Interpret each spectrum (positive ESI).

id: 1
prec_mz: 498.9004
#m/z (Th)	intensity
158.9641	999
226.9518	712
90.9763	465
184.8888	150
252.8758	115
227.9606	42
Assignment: Probably not a sample metabolite as such: salt cluster ion, C7H3O10F6Na6+. (p = 0.96). RT = 9.8 min

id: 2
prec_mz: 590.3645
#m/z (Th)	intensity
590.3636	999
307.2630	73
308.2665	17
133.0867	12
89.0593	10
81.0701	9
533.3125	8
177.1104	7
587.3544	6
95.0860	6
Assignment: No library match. Formula: undetermined. Low-mass fragments fit 95.0860 C7H11+, 89.0593 C4H9O2+, 81.0701 C6H9+. RT = 6.7 min

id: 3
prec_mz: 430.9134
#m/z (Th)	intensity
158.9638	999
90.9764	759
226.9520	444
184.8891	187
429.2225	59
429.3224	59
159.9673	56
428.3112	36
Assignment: Probably not a sample metabolite as such: salt cluster ion, C6H6O12Na7+. (p = 0.84). RT = 9.9 min

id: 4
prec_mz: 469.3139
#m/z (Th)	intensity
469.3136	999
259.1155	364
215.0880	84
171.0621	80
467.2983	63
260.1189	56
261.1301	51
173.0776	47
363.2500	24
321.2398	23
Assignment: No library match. Tentative formulas, best first: C24H46NaO7+ 0.49. RT = 5.9 min

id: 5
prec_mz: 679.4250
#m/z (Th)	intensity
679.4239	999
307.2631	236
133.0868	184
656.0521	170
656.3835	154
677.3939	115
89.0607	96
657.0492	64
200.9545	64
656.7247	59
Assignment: Tentative composition C42H55N4O4+. This scan alone may not settle the call. RT = 6.3 min

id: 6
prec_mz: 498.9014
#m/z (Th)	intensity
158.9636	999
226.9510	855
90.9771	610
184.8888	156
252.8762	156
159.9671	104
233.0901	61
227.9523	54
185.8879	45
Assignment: Probably not a sample metabolite as such: salt cluster ion, C7H3O10F6Na6+. (p = 0.96). RT = 9.7 min

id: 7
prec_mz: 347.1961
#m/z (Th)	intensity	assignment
235.0702	999	C7H17NaO5P+ (loss of C8H16)
171.0989	531
104.9711	152	H3NaO3P+
347.1944	101	C15H33NaO5P+ precursor
236.0723	75
153.0872	61
172.1015	22
217.0977	19
199.1701	17
237.0772	14
Assignment: Tentative composition C15H33NaO5P+. (p = 0.82). RT = 6.2 min

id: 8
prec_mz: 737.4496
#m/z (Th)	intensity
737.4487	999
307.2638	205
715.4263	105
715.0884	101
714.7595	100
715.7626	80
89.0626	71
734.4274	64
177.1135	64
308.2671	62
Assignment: Tentative composition C40H65O12+. This scan alone may not settle the call. RT = 6.5 min

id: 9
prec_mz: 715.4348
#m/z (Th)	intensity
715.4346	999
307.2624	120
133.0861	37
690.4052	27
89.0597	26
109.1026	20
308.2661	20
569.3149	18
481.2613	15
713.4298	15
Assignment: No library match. Formula: undetermined. Low-mass fragments fit 133.0861 C6H13O3+, 89.0597 C4H9O2+. RT = 6.5 min

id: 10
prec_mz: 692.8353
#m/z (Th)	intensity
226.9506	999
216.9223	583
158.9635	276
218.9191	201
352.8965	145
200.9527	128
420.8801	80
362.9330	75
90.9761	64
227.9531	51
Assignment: Reads as inorganic or metal-containing ion. (p = 0.80). RT = 10.2 min

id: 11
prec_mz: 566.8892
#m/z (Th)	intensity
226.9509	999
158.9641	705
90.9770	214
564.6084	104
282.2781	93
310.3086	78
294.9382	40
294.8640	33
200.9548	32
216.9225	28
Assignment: Reads as inorganic or metal-containing ion. (p = 0.80). RT = 10.1 min

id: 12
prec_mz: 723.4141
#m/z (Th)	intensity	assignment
723.4114	999	C43H55N4O6+ precursor
602.3600	332
448.2237	282
137.1322	275	C10H17+
284.1650	220	C18H22NO2+
449.2178	142	C25H29N4O4+
584.3486	133	C36H46N3O4+ (loss of C7H9NO2)
603.3610	130
437.3155	127	C28H41N2O2+
454.3444	123	C30H46O3+•
Assignment: Ion C43H55N4O6+, likely [M+H]+ of C43H54N4O6; structure open. (p = 0.75). RT = 6.0 min

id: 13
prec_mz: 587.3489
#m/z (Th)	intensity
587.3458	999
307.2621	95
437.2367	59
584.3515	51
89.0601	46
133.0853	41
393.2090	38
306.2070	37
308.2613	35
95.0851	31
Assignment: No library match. Formula: undetermined. Low-mass fragments fit 133.0853 C6H13O3+, 95.0851 C7H11+, 89.0601 C4H9O2+. RT = 6.6 min

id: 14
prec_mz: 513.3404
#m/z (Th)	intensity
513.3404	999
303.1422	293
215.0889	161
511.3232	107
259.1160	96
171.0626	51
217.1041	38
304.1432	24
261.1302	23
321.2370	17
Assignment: Ion C26H50NaO8+, likely [M+Na]+ of C26H50O8; structure open. RT = 6.0 min

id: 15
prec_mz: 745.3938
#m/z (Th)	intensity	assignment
745.3942	999	C43H54N4NaO6+ precursor
323.2609	9	C23H33N+•
258.1856	5	C17H24NO+
Assignment: Ion C43H54N4NaO6+, likely [M+Na]+ of C43H54N4O6; structure open. Another ion of the same compound would help confirm this. (p = 0.70). RT = 6.0 min

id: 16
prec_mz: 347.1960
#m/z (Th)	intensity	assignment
235.0702	999	C7H17NaO5P+ (loss of C8H16)
171.0992	609
104.9698	195
347.1978	96	C15H33NaO5P+ precursor
153.0876	76	C7H14NaO2+ (loss of C8H19O3P)
236.0768	63
217.0980	32
172.1048	27
73.0661	21
Assignment: Tentative composition C15H33NaO5P+. (p = 0.82). RT = 6.3 min

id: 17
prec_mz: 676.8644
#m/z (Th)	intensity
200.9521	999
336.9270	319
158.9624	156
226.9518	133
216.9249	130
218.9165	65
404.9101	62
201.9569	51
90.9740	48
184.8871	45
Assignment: Reads as inorganic or metal-containing ion. (p = 0.80). RT = 9.9 min

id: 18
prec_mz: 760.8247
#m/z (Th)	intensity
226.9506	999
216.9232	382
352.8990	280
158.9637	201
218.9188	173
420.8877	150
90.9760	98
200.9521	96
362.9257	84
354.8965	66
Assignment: Probably not a sample metabolite as such: salt cluster ion, C10H10O20ClNa12+. (p = 0.61). RT = 10.1 min

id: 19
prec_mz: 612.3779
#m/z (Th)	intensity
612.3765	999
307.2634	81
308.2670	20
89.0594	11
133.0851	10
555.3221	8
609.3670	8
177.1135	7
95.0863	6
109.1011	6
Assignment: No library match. Formula: undetermined. Low-mass fragments fit 109.1011 C8H13+, 89.0594 C4H9O2+. RT = 6.7 min

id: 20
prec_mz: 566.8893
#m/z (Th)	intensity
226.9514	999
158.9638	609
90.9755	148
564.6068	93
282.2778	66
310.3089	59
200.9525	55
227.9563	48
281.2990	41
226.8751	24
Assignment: Reads as inorganic or metal-containing ion. (p = 0.80). RT = 10.2 min

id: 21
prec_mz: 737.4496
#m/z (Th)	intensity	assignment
737.4478	999	C40H65O12+ precursor
307.2639	119	C20H35O2+
734.4388	53
308.2666	30
133.0858	28	C6H13O3+
89.0599	22	C4H9O2+
734.7727	21
177.1143	15
734.1003	14
734.9440	14
Assignment: Tentative composition C40H65O12+. This scan alone may not settle the call. (p = 0.73). RT = 6.5 min

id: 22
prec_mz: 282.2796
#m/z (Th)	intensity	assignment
83.0858	999	C6H11+ (loss of C12H25NO)
69.0701	671	C5H9+
97.1008	625	C7H13+ (loss of C11H23NO)
107.0861	558	C8H11+ (loss of C10H25NO)
135.1176	542	C10H15+ (loss of C8H21NO)
95.0852	508	C7H11+ (loss of C11H25NO)
93.0692	502	C7H9+ (loss of C11H27NO)
111.0803	435	C7H11O+ (loss of C11H25N)
100.0763	423	C5H10NO+ (loss of C13H26)
121.1012	398	C9H13+ (loss of C9H23NO)
Assignment: Ion C18H36NO+, likely [M+H]+ of C18H35NO; structure open. Class: Fatty Acyls. (p = 0.87). RT = 8.0 min

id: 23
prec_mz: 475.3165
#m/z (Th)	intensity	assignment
251.0656	999	C7H17NaO6P+
363.1890	407	C15H33NaO6P+ (loss of C8H16)
171.0983	292	C7H16NaO3+
475.3163	192	C23H49NaO6P+ precursor
120.9655	162
364.1900	97
200.9505	73
252.0686	66
233.0926	57
172.1015	40
Assignment: Ion C23H49NaO6P+, likely [M+Na]+ of C23H49O6P; structure open. (p = 0.79). RT = 8.5 min

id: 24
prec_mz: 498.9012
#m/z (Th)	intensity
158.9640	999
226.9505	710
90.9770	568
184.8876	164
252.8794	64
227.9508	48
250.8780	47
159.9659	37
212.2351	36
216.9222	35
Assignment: Probably not a sample metabolite as such: salt cluster ion, C7H3O10F6Na6+. (p = 0.96). RT = 9.7 min

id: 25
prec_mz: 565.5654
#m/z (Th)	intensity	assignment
310.3102	999	C20H40NO+
282.2793	814	C18H36NO+
226.9510	565
158.9631	406
299.3061	253	C18H39N2O+
281.2945	204	C18H37N2+
311.3128	200
327.3387	199
283.2817	162
90.9763	154
Assignment: Tentative composition C36H73N2O2+. This spectrum alone may not be enough to confirm it. (p = 0.67). RT = 9.8 min.
Possible structures for C36H72N2O2 [M+H]+ (probability): N-[2-(hexadecanoylamino)ethyl]octadecanamide, CCCCCCCCCCCCCCCCCC(=O)NCCNC(=O)CCCCCCCCCCCCCCC, p=10%; CCCCCCCCCCCCCCCC(=O)NCCN(CC)C(=O)CCCCCCCCCCCCCCC (in silico), p=4%; other, p=86%

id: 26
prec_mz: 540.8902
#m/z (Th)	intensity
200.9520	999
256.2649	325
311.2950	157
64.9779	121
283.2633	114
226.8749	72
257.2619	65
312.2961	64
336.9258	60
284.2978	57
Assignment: Reads as inorganic or metal-containing ion. (p = 0.80). RT = 10.1 min

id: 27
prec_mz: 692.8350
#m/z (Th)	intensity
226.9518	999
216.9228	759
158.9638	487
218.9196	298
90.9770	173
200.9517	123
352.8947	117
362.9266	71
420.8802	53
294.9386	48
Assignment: Reads as inorganic or metal-containing ion. (p = 0.80). RT = 10.1 min

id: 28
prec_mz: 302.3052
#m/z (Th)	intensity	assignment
302.3044	999	C18H40NO2+ precursor
106.0863	182	C4H12NO2+ (loss of C14H28)
284.2986	144
88.0760	70	C4H10NO+
285.2992	50
Assignment: Ion formula C18H40NO2+; adduct and structure open. (p = 1.00). RT = 5.9 min.
Possible structures (probability): stearic acid, CCCCCCCCCCCCCCCCCC(=O)O as [M+NH4]+, p=30%; 2,2'-(Tetradecylimino)diethanol, CCCCCCCCCCCCCCN(CCO)CCO as [M+H]+, p=6%; other, p=64%

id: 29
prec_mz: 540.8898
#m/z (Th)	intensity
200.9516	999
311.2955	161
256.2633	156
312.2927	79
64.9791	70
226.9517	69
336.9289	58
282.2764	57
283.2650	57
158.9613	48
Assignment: Reads as inorganic or metal-containing ion. (p = 0.80). RT = 10.2 min

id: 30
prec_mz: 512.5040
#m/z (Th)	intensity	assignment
256.2629	999	C16H34NO+
283.2638	825	C18H35O2+
512.5045	748	C32H66NO3+ precursor
284.2670	178
274.2745	145	C16H36NO2+
257.2672	118
510.3470	86
311.2954	69
184.8906	68
228.2310	53	C14H30NO+
Assignment: Ion formula C32H66NO3+; adduct and structure open. This scan alone may not settle the call. (p = 0.97). RT = 9.1 min

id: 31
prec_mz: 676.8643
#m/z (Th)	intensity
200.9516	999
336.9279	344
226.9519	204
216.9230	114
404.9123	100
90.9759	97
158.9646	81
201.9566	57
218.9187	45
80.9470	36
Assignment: Reads as inorganic or metal-containing ion. (p = 0.80). RT = 10.2 min

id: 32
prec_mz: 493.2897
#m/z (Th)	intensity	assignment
251.0656	999	C7H17NaO6P+
171.0996	248	C7H16NaO3+
363.1900	224	C15H33NaO6P+ (loss of C7H14O2)
493.2924	202	C22H47NaO8P+ precursor
120.9657	190
381.1644	151	C14H31NaO8P+ (loss of C8H16)
252.0706	58
265.0831	54
364.1960	54
382.1727	49
Assignment: Ion C22H47NaO8P+, likely [M+Na]+ of C22H47O8P; structure open. (p = 0.82). RT = 7.1 min

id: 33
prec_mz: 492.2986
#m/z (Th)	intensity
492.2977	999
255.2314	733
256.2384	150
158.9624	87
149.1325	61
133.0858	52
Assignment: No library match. Tentative formulas, best first: C24H46NO7S+ 0.70. Assuming C24H46NO7S+: peaks explained: 255.2314 C16H31O2+, 149.1325 C11H17+. RT = 7.7 min

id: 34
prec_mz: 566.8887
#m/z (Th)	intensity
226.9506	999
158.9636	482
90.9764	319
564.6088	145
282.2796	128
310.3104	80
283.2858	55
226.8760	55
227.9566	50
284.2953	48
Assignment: Reads as inorganic or metal-containing ion. (p = 0.80). RT = 10.0 min

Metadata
Source given for the study: Marine Sediment
Acquired on: impact
Method: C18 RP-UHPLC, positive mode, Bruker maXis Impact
Material: marine reef sediment
Extract: 50% methanol
Data set: SEED Sediment Samples Dec 2018
